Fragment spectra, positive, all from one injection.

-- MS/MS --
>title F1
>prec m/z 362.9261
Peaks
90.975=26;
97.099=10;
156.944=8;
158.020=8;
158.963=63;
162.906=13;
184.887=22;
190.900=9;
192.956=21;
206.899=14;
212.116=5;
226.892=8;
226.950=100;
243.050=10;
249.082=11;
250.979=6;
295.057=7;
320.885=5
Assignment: Reads as inorganic or metal-containing ion. Retention time: 13.9 min.

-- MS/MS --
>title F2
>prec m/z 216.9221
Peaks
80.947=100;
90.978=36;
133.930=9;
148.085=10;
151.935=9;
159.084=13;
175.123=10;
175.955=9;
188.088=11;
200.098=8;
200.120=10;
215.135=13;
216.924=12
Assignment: Ion formula probably C5H4Cl3O3+. This scan alone may not settle the call. Some main peaks are unassigned, so the spectrum may be mixed. Retention time: 14.0 min.

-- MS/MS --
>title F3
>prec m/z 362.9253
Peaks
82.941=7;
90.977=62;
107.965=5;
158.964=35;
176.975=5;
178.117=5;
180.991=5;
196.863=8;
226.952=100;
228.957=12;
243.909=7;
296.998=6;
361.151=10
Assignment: Reads as inorganic or metal-containing ion. Retention time: 13.9 min.

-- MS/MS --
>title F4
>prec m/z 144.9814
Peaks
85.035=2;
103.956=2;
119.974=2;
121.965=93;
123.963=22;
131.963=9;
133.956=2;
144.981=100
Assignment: Reads as inorganic or metal-containing ion. Retention time: 14.0 min.

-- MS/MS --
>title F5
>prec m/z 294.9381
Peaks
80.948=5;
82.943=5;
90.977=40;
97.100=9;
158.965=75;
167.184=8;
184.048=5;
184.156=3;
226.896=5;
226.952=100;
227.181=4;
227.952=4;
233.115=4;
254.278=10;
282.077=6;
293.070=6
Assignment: Reads as inorganic or metal-containing ion. Retention time: 14.0 min.

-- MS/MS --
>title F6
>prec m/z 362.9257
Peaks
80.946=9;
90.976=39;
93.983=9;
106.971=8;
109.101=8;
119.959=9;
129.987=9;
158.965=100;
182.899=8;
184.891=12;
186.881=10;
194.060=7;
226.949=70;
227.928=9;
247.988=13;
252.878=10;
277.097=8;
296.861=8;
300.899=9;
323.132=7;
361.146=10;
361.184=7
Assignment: Reads as inorganic or metal-containing ion. This scan alone may not settle the call. Retention time: 13.9 min.

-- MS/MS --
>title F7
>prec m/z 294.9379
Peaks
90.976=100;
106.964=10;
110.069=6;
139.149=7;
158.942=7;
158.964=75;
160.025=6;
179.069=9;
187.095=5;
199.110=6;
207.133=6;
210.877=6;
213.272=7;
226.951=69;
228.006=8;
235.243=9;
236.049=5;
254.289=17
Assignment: Reads as inorganic or metal-containing ion. Retention time: 14.0 min.

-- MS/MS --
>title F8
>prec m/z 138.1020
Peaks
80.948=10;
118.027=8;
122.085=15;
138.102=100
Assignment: Composition C7H12N3+; not identified further. This scan alone may not settle the call. Retention time: 13.8 min.

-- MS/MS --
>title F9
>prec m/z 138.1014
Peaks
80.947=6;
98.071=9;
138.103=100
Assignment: Ion C7H12N3+, likely [M+H]+ of C7H11N3; structure open. This scan alone may not settle the call. Retention time: 13.8 min.
Candidates for C7H11N3 [M+H]+, with the chance of each: 3-aminoheptanedinitrile, N#CCCCC(N)CC#N: 11%; 2-methyl-5,6,7,7a-tetrahydro-3H-imidazo[4,5-b]pyridine, CC1=NC2CCCN=C2N1: 3%; 1-cyclopropyl-3,5-dimethyl-1,2,4-triazole, Cc1nc(C)n(C2CC2)n1: 3%; other: 83%
Fragment ions: 138.103 C7H12N3+ precursor; 98.071 C4H8N3+

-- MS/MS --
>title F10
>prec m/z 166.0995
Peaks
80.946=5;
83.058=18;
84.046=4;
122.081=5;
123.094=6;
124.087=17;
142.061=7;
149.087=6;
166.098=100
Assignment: Precursor loses HNCO to 123.094. Low-mass fragments fit 84.046 C4H6NO+. Retention time: 13.9 min.

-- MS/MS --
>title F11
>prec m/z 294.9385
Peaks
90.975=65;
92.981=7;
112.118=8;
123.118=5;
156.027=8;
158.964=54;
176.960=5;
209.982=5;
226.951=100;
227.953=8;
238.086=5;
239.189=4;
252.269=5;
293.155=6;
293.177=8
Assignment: Probably not a sample metabolite as such: salt cluster ion, C4O4F6Na3+. Retention time: 13.9 min.

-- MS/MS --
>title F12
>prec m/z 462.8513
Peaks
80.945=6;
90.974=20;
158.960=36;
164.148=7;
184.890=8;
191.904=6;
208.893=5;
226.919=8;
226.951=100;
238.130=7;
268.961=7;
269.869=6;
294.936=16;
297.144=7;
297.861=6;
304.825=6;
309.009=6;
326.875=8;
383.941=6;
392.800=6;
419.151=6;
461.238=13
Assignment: Reads as inorganic or metal-containing ion. This scan alone may not settle the call. Retention time: 14.0 min.

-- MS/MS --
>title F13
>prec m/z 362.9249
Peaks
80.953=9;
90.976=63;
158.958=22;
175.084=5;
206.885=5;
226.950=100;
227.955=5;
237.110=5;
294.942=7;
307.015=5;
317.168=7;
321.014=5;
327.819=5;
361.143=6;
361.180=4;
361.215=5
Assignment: Reads as inorganic or metal-containing ion. Retention time: 14.0 min.

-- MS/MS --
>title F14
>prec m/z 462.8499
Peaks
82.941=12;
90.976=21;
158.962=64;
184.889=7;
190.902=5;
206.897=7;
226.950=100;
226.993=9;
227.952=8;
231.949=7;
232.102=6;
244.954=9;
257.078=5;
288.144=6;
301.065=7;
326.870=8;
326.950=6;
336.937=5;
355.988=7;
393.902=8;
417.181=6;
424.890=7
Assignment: Reads as inorganic or metal-containing ion. Retention time: 14.0 min.

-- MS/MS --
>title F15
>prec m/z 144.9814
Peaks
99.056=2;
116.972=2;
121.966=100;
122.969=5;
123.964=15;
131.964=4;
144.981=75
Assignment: Reads as inorganic or metal-containing ion. Retention time: 13.9 min.

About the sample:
Source: Citrus sinensis
Mass spectrometer: maXis 4G
Preparation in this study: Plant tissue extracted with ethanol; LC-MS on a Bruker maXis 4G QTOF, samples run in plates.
Strain: Ruby Red
Hlb disease rating: 4
Material: Leaf
Health: Sick
Genotype: rootstock: 897 (Cleo x Flying Dragon Trifoliate)
Title: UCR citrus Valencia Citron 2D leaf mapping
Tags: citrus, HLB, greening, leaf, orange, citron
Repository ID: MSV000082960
